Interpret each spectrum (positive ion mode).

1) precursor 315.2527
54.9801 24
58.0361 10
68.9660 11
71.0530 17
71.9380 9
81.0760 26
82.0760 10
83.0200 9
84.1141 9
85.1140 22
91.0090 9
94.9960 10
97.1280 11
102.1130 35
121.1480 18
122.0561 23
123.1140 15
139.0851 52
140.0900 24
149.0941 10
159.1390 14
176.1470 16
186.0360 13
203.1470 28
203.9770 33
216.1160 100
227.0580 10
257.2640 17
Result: The ion is C18H35O4+. This scan alone may not settle the call. Some main peaks are unassigned, so the spectrum may be mixed. Retention time: 21.9 min.

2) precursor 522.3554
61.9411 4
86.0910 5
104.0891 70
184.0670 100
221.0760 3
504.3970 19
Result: Tentative composition C26H53NO7P+. Some main peaks are unassigned, so the spectrum may be mixed. Retention time: 22.0 min.

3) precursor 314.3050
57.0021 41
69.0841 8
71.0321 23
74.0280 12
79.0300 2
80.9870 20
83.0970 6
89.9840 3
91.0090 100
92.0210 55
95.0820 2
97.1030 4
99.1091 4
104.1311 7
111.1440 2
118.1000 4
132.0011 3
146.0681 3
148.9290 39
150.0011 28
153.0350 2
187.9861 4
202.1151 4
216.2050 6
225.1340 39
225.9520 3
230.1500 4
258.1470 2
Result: Tentative composition C19H40NO2+. Some main peaks are unassigned, so the spectrum may be mixed. Retention time: 21.9 min.

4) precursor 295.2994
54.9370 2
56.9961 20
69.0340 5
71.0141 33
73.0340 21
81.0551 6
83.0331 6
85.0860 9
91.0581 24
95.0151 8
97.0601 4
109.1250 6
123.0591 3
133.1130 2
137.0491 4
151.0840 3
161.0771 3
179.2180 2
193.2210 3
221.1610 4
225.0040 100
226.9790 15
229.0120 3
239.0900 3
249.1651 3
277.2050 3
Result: Tentative composition C20H39O+. This scan alone may not settle the call. Some main peaks are unassigned, so the spectrum may be mixed. Retention time: 22.0 min.

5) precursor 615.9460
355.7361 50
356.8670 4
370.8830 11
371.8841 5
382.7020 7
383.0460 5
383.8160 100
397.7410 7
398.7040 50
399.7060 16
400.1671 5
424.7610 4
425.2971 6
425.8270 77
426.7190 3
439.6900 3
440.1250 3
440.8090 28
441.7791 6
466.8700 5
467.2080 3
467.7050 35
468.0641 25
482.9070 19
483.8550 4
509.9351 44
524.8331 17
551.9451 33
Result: Reads as inorganic or metal-containing ion. Retention time: 22.0 min.

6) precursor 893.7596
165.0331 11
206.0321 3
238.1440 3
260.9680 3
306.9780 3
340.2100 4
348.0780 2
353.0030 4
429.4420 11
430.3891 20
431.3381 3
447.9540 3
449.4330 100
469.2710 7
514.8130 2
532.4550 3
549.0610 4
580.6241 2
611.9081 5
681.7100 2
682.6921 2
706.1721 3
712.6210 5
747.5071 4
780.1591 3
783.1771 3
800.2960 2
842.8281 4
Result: Tentative composition C58H101O6+. Retention time: 22.0 min.
Assigned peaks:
- 449.4330 C30H57O2+

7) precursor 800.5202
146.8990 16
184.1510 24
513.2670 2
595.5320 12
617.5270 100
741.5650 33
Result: Ion C44H76NNaO8P+, likely [M+Na]+ of C44H76NO8P; structure open. This scan alone may not settle the call. Retention time: 21.9 min.

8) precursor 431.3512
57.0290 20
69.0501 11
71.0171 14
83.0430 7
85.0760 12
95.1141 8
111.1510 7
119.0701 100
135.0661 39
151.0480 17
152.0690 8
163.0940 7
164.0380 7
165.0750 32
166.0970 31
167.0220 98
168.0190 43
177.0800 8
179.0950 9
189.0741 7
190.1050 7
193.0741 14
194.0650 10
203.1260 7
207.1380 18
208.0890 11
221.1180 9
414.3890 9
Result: Tentative composition C28H47O3+. This scan alone may not settle the call. Some main peaks are unassigned, so the spectrum may be mixed. Retention time: 22.0 min.

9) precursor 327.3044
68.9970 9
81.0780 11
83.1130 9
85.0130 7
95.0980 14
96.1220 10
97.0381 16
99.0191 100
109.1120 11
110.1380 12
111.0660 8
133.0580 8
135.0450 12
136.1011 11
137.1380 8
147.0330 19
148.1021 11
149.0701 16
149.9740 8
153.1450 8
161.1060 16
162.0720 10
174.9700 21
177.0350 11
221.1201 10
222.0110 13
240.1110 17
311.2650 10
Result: Tentative composition C24H39+. This scan alone may not settle the call. Some main peaks are unassigned, so the spectrum may be mixed. Retention time: 21.9 min.

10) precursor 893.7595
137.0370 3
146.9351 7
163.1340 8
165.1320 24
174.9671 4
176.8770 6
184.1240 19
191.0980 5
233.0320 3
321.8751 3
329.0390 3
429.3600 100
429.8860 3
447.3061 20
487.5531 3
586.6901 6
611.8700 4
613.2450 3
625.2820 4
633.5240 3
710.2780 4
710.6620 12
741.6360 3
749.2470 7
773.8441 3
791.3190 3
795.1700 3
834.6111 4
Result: Tentative composition C58H101O6+. This scan alone may not settle the call. Retention time: 21.9 min.

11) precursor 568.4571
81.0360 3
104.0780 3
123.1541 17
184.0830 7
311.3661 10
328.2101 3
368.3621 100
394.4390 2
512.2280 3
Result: Tentative composition C33H62NO6+. This scan alone may not settle the call. Retention time: 21.9 min.

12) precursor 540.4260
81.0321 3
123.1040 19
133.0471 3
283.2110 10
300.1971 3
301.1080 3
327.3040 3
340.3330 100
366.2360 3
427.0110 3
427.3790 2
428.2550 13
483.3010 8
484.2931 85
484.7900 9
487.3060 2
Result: Tentative composition C31H58NO6+. Retention time: 22.0 min.

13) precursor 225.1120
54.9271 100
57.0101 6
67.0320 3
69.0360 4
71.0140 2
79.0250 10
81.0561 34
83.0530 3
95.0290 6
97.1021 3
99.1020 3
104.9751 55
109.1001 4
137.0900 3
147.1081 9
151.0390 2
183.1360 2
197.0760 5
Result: The ion is C12H17O4+. This scan alone may not settle the call. Retention time: 22.0 min.

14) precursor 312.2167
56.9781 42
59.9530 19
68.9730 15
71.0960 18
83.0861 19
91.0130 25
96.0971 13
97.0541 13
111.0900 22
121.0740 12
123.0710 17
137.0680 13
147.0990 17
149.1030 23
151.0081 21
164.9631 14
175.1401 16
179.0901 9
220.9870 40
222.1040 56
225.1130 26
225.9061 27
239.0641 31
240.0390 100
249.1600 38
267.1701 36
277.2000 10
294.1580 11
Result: Tentative composition C17H30NO4+. Some main peaks are unassigned, so the spectrum may be mixed. Retention time: 21.9 min.

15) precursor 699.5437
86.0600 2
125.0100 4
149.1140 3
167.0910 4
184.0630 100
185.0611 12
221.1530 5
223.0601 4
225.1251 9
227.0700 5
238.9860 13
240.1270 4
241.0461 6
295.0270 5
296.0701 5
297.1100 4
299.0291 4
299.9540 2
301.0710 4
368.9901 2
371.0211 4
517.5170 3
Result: A weak lead: SM 34:3;O2, C39H75N2O6P, [M+H]+. This scan alone may not settle the call. Retention time: 22.0 min.
Assigned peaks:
- 227.0700 C14H11O3+
- 225.1251 C9H22O4P+
- 221.1530 C14H21O2+
- 184.0630 C11H8N2O+•

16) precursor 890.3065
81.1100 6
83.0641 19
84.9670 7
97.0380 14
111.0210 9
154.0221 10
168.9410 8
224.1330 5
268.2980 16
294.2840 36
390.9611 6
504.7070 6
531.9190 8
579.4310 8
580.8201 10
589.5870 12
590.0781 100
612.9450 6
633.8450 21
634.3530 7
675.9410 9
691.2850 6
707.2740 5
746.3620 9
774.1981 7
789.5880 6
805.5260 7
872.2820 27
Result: Tentative composition C45H50ClN7NaO7S+. Retention time: 22.0 min.

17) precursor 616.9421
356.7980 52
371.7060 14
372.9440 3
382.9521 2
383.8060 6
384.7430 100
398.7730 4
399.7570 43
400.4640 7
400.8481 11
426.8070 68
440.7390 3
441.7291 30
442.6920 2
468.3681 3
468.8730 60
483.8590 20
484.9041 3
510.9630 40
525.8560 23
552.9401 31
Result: Reads as inorganic or metal-containing ion. Retention time: 21.9 min.

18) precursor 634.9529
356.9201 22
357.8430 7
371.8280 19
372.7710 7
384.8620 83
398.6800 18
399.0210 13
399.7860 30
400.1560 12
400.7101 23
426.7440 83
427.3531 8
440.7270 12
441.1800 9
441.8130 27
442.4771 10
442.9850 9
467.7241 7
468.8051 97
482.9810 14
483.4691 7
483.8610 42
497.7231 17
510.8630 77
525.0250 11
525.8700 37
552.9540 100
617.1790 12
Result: Reads as inorganic or metal-containing ion. Retention time: 22.0 min.

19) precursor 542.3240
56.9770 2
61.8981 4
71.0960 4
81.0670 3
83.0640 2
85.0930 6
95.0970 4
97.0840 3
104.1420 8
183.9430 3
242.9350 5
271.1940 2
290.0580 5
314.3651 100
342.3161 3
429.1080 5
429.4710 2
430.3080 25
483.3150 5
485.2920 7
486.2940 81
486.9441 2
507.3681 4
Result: Tentative composition C28H49NO7P+. Retention time: 22.0 min.

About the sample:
Species: Homo sapiens
Instrument: Orbitrap Eclipse
Sample: method: MS/MS in quadrupole linear ion trap; material: plasma (NIST SRM 1950 reference material)
Project: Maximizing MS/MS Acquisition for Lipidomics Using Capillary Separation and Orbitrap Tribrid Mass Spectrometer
